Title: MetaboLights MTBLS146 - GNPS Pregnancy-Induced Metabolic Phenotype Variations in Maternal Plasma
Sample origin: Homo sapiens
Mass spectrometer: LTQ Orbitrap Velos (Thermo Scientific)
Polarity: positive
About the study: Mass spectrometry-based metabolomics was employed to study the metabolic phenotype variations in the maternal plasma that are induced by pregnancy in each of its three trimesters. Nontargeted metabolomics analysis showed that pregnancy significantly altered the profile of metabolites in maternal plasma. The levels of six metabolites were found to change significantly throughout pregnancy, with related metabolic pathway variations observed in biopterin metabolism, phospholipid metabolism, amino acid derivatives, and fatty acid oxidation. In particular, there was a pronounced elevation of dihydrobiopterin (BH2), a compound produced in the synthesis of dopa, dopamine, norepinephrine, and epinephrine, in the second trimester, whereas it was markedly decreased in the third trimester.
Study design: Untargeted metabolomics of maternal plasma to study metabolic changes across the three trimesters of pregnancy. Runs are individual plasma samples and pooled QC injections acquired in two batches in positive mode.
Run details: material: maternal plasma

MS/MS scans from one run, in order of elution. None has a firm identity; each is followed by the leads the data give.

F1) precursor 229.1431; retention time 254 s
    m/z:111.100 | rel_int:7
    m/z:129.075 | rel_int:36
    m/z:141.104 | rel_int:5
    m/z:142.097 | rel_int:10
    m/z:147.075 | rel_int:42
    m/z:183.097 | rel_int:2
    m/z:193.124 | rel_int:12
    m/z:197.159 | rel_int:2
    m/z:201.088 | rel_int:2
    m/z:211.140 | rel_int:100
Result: Best ion formula, uncertain: C12H21O4+. A better scan would help confirm this. Some main peaks are unassigned, so the spectrum may be mixed.

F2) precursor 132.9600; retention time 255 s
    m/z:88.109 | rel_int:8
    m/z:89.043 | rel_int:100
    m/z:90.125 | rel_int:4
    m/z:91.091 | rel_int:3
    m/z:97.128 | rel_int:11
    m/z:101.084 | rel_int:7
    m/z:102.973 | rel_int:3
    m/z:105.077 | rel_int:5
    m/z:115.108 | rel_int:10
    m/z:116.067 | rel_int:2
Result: Likely inorganic or metal-containing ion. A better scan would help confirm this. Estimated probability 0.78.

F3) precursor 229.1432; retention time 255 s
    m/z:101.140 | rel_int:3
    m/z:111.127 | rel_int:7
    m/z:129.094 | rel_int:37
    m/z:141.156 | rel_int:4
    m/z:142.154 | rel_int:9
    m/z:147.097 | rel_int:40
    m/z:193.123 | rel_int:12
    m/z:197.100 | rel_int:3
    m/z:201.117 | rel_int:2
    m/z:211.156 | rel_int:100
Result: Neutral losses: 2 H2O to 193.123. Best ion formula, uncertain: C12H21O4+. A better scan would help confirm this. Some main peaks are unassigned, so the spectrum may be mixed.

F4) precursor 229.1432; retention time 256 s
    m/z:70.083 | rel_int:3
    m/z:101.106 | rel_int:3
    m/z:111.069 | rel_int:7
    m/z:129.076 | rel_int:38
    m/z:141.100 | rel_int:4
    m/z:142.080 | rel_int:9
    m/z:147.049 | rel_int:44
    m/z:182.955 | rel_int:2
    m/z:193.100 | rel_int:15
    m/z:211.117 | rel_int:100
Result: Composition C12H21O4+; not identified further. A better scan would help confirm this. Some main peaks are unassigned, so the spectrum may be mixed.

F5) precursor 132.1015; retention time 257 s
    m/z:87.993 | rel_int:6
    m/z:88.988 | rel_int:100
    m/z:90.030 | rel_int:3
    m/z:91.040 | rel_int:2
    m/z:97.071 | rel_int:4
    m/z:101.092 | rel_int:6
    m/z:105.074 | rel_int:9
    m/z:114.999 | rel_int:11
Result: Best ion formula, uncertain: C6H14NO2+. A better scan would help confirm this. Some main peaks are unassigned, so the spectrum may be mixed.

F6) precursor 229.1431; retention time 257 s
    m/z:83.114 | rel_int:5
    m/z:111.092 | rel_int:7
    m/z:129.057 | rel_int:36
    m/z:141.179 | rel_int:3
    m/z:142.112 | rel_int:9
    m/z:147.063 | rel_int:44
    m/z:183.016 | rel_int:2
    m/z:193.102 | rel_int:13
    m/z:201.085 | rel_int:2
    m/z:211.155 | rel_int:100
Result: Best ion formula, uncertain: C12H21O4+. A better scan would help confirm this. Some main peaks are unassigned, so the spectrum may be mixed.

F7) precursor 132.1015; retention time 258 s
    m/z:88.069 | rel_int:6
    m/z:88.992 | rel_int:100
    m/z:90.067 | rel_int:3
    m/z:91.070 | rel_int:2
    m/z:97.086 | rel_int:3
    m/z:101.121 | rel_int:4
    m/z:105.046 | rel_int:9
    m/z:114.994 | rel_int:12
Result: Best ion formula, uncertain: C6H14NO2+. Some main peaks are unassigned, so the spectrum may be mixed.

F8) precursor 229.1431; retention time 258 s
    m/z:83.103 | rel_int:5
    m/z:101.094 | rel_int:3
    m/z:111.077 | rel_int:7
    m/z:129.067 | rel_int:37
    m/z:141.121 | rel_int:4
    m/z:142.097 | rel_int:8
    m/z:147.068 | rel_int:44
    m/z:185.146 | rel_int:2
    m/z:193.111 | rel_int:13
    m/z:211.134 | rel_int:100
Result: Best ion formula, uncertain: C12H21O4+. A better scan would help confirm this. Estimated probability 0.75.

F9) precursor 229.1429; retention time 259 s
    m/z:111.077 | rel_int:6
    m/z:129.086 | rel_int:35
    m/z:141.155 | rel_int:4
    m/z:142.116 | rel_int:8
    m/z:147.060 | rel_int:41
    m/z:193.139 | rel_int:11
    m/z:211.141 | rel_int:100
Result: Best ion formula, uncertain: C12H21O4+. A better scan would help confirm this. Some main peaks are unassigned, so the spectrum may be mixed.

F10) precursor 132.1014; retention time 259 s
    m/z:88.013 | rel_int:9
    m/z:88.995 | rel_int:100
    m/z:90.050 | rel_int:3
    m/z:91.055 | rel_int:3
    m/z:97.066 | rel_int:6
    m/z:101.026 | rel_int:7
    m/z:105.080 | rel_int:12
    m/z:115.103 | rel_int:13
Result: Best ion formula, uncertain: C6H14NO2+. Some main peaks are unassigned, so the spectrum may be mixed.

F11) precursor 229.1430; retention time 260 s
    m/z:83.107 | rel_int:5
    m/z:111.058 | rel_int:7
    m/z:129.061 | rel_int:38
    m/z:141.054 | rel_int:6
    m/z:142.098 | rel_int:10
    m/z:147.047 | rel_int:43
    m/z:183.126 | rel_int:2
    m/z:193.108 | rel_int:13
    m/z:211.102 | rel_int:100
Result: Best ion formula, uncertain: C12H21O4+. A better scan would help confirm this. Some main peaks are unassigned, so the spectrum may be mixed.

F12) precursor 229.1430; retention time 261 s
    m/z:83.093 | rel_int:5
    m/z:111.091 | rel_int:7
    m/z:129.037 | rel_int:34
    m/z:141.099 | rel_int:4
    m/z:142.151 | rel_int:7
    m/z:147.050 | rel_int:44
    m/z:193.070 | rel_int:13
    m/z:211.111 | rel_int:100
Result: Best ion formula, uncertain: C12H21O4+. A better scan would help confirm this. Some main peaks are unassigned, so the spectrum may be mixed.

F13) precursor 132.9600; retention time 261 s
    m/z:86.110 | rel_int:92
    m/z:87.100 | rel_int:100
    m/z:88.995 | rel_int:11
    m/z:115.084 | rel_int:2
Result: Likely inorganic or metal-containing ion. A better scan would help confirm this. Estimated probability 0.78.

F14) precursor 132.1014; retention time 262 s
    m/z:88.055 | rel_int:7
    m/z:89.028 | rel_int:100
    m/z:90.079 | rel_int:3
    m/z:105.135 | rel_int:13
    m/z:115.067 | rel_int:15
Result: Best ion formula, uncertain: C6H14NO2+. A better scan would help confirm this. Some main peaks are unassigned, so the spectrum may be mixed.

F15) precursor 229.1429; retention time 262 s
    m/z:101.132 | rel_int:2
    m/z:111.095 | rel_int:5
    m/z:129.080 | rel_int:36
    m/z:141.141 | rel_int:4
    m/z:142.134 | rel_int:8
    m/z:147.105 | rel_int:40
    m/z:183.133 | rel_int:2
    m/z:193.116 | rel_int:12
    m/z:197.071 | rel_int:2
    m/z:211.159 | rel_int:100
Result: Composition C12H21O4+; not identified further. A better scan would help confirm this. Some main peaks are unassigned, so the spectrum may be mixed.

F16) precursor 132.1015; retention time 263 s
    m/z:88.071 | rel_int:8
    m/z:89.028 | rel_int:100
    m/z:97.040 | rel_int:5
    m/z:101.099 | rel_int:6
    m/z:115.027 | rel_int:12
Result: Best ion formula, uncertain: C6H14NO2+. A better scan would help confirm this. Some main peaks are unassigned, so the spectrum may be mixed.

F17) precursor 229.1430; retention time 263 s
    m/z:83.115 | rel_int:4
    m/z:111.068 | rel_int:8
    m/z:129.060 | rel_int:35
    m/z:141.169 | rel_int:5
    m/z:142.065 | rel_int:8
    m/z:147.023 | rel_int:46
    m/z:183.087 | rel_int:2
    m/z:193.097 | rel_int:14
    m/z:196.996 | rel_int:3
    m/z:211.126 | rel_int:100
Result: Best ion formula, uncertain: C12H21O4+. A better scan would help confirm this. Some main peaks are unassigned, so the spectrum may be mixed.

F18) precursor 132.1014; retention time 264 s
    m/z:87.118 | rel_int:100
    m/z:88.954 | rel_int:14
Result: Best ion formula, uncertain: C6H14NO2+. A better scan would help confirm this. Some main peaks are unassigned, so the spectrum may be mixed.

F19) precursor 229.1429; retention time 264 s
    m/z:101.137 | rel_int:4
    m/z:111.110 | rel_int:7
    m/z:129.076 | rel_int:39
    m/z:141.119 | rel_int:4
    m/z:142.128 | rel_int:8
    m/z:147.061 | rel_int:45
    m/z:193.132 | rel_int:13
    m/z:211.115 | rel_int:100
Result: Composition C12H21O4+; not identified further. A better scan would help confirm this. Some main peaks are unassigned, so the spectrum may be mixed.

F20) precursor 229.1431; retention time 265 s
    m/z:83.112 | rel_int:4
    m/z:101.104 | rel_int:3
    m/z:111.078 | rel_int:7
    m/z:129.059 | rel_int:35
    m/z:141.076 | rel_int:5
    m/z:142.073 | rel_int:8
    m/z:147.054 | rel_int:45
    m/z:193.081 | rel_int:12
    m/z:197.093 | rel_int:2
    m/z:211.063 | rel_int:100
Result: Composition C12H21O4+; not identified further. A better scan would help confirm this. Some main peaks are unassigned, so the spectrum may be mixed.

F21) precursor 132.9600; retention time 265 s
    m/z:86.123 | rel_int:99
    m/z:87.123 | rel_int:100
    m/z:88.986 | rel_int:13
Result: Likely inorganic or metal-containing ion. A better scan would help confirm this. Estimated probability 0.78.

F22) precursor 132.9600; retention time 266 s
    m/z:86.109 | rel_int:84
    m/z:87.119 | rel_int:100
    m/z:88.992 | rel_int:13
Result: Likely inorganic or metal-containing ion. A better scan would help confirm this. Estimated probability 0.78.

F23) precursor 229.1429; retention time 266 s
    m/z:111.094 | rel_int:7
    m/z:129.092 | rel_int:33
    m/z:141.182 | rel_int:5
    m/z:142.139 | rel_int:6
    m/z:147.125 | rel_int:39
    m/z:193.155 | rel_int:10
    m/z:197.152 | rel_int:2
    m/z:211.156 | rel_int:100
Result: Best ion formula, uncertain: C12H21O4+. A better scan would help confirm this. Some main peaks are unassigned, so the spectrum may be mixed.

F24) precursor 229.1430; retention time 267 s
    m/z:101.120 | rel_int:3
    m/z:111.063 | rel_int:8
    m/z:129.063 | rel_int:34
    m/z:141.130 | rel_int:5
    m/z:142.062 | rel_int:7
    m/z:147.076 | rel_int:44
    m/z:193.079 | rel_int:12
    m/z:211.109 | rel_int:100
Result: Best ion formula, uncertain: C12H21O4+. A better scan would help confirm this. Some main peaks are unassigned, so the spectrum may be mixed.

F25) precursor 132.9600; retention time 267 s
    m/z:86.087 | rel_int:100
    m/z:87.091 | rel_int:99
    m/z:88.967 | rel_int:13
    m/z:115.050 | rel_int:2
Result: Likely inorganic or metal-containing ion. A better scan would help confirm this. Estimated probability 0.78.

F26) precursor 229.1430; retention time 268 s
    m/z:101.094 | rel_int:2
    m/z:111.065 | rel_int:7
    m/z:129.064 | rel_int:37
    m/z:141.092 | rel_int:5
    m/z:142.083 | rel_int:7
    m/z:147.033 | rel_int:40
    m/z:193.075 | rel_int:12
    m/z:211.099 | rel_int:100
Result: Best ion formula, uncertain: C12H21O4+. A better scan would help confirm this. Some main peaks are unassigned, so the spectrum may be mixed.

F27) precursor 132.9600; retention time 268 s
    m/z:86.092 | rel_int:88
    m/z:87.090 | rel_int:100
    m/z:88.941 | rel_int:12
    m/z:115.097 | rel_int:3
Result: Likely inorganic or metal-containing ion. A better scan would help confirm this. Estimated probability 0.78.

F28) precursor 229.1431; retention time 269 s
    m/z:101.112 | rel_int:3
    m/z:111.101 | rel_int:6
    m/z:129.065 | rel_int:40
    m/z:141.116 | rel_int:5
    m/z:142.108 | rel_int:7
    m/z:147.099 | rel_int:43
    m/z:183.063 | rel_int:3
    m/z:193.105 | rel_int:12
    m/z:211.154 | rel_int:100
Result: Best ion formula, uncertain: C12H21O4+. A better scan would help confirm this. Some main peaks are unassigned, so the spectrum may be mixed.

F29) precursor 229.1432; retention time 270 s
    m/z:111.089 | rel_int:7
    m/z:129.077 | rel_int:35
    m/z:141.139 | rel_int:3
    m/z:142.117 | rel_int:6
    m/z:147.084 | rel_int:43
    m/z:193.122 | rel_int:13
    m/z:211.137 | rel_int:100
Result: Neutral losses: 2 H2O to 193.122. Best ion formula, uncertain: C12H21O4+. A better scan would help confirm this. Some main peaks are unassigned, so the spectrum may be mixed.

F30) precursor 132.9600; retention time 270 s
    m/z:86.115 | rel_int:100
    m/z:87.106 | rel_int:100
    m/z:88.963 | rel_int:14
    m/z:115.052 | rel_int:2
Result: Likely inorganic or metal-containing ion. A better scan would help confirm this. Estimated probability 0.78.
